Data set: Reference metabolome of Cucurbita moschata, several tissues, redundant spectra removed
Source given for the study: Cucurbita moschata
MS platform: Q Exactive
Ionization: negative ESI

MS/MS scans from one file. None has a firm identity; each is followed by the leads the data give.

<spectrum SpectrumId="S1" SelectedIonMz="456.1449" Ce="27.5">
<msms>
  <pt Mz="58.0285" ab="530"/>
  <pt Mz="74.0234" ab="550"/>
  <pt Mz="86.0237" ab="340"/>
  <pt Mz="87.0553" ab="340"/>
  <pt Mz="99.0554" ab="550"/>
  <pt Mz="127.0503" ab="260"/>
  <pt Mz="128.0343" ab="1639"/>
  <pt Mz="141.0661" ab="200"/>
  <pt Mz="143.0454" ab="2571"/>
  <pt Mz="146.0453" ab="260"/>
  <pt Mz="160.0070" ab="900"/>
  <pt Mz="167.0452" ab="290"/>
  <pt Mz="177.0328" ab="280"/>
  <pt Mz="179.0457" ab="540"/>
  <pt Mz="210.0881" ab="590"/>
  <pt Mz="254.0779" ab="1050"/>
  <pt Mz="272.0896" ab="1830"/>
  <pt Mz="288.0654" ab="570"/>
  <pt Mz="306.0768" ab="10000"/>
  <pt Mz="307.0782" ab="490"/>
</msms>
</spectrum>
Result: Ion C19H26N3O8S-, likely [M-H]- of C19H27N3O8S; structure open. Likely class: Carboxylic acids and derivatives.
Fragment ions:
  160.0070 C5H6NO3S-
  210.0881 C9H12N3O3-
  254.0779 C16H14OS-•
  272.0896 C10H14N3O6- (loss of C9H12O2S)
  306.0768 C10H16N3O6S- (loss of C9H10O2)

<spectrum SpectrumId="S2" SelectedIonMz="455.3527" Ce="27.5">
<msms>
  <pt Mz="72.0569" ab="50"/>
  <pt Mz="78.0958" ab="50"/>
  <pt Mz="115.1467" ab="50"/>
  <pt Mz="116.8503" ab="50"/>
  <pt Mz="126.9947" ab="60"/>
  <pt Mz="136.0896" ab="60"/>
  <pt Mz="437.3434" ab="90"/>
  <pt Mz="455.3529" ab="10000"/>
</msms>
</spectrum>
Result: Ion C30H47O3-, likely [M-H]- of C30H48O3; structure open.

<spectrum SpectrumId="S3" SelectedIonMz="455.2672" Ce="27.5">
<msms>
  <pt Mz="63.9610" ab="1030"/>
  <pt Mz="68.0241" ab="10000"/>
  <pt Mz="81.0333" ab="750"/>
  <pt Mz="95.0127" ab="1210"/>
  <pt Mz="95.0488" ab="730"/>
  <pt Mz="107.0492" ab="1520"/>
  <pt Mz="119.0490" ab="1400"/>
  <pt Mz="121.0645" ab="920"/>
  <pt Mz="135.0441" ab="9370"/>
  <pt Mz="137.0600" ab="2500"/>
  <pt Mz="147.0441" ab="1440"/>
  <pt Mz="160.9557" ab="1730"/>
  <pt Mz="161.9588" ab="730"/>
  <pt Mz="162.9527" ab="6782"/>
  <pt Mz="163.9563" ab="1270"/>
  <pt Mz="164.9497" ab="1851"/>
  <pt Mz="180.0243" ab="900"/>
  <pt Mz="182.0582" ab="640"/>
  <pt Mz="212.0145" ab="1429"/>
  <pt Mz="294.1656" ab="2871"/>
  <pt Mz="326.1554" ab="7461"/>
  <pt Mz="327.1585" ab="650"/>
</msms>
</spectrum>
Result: No confident formula. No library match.

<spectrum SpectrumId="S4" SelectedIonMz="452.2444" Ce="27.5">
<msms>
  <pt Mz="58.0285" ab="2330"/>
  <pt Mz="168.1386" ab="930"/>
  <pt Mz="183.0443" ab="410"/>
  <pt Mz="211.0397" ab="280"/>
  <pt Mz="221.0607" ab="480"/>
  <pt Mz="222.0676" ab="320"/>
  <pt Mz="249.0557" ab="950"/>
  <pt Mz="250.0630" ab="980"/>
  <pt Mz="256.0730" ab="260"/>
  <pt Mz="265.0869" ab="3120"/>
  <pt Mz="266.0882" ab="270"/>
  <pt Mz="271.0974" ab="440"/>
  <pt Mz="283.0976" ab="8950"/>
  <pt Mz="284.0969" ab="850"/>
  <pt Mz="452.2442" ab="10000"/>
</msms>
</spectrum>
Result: Tentative composition C27H34NO5-.
Fragment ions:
  221.0607 C15H9O2-
  249.0557 C16H9O3-
  265.0869 C17H13O3- (loss of C10H21NO2)
  271.0974 C16H15O4- (loss of C11H19NO)
  283.0976 C17H15O4- (loss of C10H19NO)
  452.2442 C27H34NO5- precursor

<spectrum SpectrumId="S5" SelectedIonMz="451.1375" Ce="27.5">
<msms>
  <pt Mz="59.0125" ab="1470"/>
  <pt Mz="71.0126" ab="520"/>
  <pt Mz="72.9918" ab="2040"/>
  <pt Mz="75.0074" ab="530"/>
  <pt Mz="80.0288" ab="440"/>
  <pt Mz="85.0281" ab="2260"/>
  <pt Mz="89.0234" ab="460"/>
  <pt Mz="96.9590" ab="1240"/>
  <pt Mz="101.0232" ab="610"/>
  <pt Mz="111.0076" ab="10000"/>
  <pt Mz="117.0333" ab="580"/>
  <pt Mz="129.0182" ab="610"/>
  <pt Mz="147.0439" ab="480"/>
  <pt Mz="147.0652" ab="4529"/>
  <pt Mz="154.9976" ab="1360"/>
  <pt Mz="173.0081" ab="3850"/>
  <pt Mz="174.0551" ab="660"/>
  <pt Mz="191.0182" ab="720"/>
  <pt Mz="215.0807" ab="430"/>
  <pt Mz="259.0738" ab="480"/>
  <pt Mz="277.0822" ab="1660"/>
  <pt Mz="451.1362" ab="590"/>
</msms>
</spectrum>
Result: No confident formula. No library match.

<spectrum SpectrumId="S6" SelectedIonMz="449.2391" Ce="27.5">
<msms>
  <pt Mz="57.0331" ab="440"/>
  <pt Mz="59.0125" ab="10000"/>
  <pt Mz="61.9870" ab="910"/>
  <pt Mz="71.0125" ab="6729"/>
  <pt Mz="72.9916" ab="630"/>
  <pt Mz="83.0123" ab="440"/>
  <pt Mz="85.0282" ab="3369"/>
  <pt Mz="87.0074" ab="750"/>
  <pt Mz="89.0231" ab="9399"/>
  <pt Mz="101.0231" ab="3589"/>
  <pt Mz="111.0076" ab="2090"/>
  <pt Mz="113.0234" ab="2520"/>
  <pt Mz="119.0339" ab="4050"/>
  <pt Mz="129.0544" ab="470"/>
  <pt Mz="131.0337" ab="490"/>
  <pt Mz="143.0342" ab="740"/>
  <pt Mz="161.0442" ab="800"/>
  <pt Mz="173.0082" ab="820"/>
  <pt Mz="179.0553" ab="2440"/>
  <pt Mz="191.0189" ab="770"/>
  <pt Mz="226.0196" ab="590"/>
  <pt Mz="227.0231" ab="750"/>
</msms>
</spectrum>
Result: Tentative composition C21H37O10-. This spectrum alone may not be enough to confirm it.

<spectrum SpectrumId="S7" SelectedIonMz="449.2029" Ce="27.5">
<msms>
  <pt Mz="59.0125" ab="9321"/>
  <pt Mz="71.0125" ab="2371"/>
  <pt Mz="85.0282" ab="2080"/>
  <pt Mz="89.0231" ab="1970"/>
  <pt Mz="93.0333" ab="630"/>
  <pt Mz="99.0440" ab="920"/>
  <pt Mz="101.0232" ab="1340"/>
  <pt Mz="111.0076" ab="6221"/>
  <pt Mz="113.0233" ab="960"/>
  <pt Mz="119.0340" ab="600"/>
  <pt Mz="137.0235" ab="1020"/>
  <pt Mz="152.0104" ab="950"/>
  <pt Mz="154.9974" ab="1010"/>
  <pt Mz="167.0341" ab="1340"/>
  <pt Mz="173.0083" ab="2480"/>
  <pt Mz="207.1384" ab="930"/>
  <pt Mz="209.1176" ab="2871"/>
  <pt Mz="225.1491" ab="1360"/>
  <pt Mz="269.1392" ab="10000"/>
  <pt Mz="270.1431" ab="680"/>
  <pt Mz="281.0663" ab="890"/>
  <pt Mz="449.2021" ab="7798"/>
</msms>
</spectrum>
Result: Tentative composition C20H33O11-. This spectrum alone may not be enough to confirm it.

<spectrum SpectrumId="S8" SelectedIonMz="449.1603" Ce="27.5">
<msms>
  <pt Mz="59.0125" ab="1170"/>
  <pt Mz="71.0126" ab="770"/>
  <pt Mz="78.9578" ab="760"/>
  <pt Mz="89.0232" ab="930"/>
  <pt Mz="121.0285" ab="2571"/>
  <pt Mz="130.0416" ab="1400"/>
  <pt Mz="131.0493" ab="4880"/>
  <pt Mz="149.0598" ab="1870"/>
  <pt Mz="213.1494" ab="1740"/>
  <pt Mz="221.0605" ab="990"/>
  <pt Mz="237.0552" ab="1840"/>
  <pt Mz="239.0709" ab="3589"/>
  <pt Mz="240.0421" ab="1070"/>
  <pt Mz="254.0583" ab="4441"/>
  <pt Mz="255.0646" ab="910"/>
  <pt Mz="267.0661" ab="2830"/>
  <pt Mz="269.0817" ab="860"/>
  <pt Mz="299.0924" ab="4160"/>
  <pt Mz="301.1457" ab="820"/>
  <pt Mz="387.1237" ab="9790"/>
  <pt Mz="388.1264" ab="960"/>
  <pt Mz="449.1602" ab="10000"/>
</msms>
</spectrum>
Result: Tentative composition C26H25O7-.
Fragment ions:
  221.0605 C15H9O2-
  254.0583 C15H10O4-•
  267.0661 C16H11O4- (loss of C10H14O3)
  269.0817 C16H13O4- (loss of C10H12O3)
  299.0924 C17H15O5- (loss of C9H10O2)
  301.1457 C18H21O4- (loss of C8H4O3)
  387.1237 C24H19O5- (loss of C2H6O2)
  449.1602 C26H25O7- precursor
